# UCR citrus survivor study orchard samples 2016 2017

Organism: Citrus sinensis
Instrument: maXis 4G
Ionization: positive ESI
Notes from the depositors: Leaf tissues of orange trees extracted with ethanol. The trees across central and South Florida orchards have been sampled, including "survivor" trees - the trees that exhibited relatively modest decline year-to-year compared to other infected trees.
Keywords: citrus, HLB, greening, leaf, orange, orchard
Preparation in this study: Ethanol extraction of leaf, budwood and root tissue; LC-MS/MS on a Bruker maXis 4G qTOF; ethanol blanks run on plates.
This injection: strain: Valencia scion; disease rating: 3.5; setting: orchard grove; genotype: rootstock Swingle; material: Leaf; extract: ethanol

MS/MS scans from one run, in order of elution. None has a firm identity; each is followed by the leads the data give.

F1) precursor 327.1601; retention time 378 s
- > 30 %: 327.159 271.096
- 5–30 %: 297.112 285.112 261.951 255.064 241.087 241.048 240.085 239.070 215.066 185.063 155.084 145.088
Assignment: Best ion formula, uncertain: C20H23O4+.

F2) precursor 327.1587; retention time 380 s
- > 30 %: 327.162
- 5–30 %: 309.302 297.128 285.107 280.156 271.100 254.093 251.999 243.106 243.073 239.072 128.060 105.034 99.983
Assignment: Best ion formula, uncertain: C20H23O4+.

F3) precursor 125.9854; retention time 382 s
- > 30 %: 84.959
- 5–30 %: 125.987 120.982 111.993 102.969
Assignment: Probably not a sample metabolite as such: calcium adduct ion, CaC3H4NO2+.

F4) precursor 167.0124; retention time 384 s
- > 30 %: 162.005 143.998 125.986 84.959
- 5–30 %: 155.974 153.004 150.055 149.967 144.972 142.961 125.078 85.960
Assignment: Probably not a sample metabolite as such: calcium adduct ion, CaC5H7N2O2+. A better scan would help confirm this.

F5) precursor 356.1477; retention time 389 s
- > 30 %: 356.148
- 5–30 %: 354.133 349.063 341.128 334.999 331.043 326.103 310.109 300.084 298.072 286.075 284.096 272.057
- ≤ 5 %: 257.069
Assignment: Best ion formula, uncertain: C20H22NO5+. A better scan would help confirm this.

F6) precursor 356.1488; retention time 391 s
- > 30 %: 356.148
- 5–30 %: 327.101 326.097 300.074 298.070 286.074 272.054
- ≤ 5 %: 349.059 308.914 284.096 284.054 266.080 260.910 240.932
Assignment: Best ion formula, uncertain: C20H22NO5+.

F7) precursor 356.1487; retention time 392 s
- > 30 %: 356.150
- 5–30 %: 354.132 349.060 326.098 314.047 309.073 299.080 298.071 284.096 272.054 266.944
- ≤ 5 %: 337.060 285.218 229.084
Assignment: Best ion formula, uncertain: C20H22NO5+. A better scan would help confirm this.

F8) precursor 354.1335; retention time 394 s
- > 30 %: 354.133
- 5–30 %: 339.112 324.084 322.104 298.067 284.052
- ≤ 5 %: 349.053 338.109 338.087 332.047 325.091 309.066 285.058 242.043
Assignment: Ion formula C20H20NO5+; adduct and structure open.

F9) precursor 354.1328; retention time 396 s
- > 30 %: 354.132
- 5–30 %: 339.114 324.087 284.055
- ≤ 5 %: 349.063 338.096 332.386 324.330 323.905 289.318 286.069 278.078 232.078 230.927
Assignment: Best ion formula, uncertain: C20H20NO5+.

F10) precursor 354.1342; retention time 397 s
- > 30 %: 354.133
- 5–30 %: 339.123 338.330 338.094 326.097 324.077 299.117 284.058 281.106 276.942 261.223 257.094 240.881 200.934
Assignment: Best ion formula, uncertain: C20H20NO5+. A better scan would help confirm this.

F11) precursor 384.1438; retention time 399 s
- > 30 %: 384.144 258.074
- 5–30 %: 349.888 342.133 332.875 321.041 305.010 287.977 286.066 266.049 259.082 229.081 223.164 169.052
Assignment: Best ion formula, uncertain: C21H22NO6+. A better scan would help confirm this.

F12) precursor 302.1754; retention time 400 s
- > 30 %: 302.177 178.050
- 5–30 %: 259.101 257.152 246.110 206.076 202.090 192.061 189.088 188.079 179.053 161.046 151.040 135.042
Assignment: Ion C18H24NO3+, likely [M+H]+ of C18H23NO3; structure open. A better scan would help confirm this.
Peak assignments: 151.040 C8H7O3+; 178.050 C9H8NO3+; 246.110 C14H16NO3+; 257.152 C17H21O2+; 302.177 C18H24NO3+ (precursor)

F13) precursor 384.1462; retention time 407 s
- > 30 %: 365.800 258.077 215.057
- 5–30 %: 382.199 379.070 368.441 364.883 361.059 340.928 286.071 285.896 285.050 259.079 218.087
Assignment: Best ion formula, uncertain: C21H22NO6+. A better scan would help confirm this.

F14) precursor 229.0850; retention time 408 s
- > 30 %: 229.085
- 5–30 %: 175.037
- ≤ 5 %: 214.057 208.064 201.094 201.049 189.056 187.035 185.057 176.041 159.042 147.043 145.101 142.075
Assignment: Ion formula C14H13O3+; adduct and structure open. A better scan would help confirm this.

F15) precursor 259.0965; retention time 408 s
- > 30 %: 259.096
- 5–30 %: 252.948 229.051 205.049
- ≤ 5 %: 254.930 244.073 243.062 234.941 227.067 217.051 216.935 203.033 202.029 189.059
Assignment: Ion formula C15H15O4+; adduct and structure open.

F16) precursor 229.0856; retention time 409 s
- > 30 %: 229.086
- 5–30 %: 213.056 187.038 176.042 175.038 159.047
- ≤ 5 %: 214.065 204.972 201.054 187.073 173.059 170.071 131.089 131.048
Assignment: Ion formula C14H13O3+; adduct and structure open.

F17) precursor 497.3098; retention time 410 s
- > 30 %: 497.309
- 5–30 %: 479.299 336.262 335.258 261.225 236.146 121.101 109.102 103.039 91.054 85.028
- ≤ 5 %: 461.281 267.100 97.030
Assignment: Best ion formula, uncertain: C27H45O8+.
Peak assignments: 85.028 C4H5O2+; 91.054 C7H7+; 97.030 C5H5O2+; 103.039 C4H7O3+; 109.102 C8H13+; 121.101 C9H13+; 267.100 C17H15O3+; 335.258 C21H35O3+; 479.299 C27H43O7+; 497.309 C27H45O8+ (precursor)

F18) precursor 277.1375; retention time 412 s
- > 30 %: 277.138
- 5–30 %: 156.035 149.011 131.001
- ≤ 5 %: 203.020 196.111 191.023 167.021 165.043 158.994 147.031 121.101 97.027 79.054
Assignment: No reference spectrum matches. No confident formula.

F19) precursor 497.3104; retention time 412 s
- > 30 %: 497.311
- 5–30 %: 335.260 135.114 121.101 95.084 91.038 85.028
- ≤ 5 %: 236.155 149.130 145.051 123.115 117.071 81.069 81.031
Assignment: Best ion formula, uncertain: C27H45O8+.
Peak assignments: 81.069 C6H9+; 85.028 C4H5O2+; 91.038 C3H7O3+; 117.071 C9H9+; 121.101 C9H13+; 123.115 C9H15+; 335.260 C21H35O3+; 497.311 C27H45O8+ (precursor)

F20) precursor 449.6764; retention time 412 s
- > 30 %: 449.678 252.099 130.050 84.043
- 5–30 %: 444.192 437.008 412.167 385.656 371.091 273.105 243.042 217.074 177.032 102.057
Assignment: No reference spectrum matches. No confident formula. Fragments with one fitting formula: 130.050 C5H8NO3+.

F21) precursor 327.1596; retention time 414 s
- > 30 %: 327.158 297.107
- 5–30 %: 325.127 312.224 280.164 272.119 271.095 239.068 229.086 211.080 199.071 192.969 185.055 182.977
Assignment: Best ion formula, uncertain: C20H23O4+.

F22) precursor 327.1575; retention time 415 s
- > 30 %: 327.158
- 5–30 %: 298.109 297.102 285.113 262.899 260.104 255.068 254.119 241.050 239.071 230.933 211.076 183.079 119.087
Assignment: Best ion formula, uncertain: C20H23O4+. A better scan would help confirm this.

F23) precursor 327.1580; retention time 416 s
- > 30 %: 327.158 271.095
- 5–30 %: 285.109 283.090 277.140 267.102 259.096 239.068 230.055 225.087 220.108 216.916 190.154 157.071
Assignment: Best ion formula, uncertain: C20H23O4+.

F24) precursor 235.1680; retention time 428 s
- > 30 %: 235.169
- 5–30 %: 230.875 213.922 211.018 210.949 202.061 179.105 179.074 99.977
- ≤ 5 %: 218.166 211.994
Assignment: Best ion formula, uncertain: C15H23O2+. A better scan would help confirm this.

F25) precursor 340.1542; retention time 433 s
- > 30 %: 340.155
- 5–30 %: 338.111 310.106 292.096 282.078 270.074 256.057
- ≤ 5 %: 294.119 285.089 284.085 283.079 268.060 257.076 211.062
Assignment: Best ion formula, uncertain: C20H22NO4+.

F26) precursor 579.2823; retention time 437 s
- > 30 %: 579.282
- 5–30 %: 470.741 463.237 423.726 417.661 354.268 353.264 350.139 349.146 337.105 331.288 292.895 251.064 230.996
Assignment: Ion formula C25H48NaO11S+; adduct and structure open. This ion alone may not settle the call.

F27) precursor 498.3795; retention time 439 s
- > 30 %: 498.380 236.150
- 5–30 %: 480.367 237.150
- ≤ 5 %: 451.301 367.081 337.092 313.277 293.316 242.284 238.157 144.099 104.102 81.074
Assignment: Ion C28H52NO6+, likely [M+H]+ of C28H51NO6; structure open.
Peak assignments: 236.150 C10H22NO5+; 242.284 C16H36N+; 480.367 C28H50NO5+; 498.380 C28H52NO6+ (precursor)

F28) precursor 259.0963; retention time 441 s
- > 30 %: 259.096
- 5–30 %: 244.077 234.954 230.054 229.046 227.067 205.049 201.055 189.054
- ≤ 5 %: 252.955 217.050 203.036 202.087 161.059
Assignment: Ion formula C15H15O4+; adduct and structure open.

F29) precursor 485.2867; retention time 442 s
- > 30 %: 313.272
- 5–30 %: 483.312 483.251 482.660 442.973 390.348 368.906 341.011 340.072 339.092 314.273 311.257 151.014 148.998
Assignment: Likely the lipid LPG 16:0 (C22H45O9P, [M+H]+).
Peak assignments: 148.998 C4H6O4P+; 311.257 C19H35O3+; 313.272 C19H37O3+
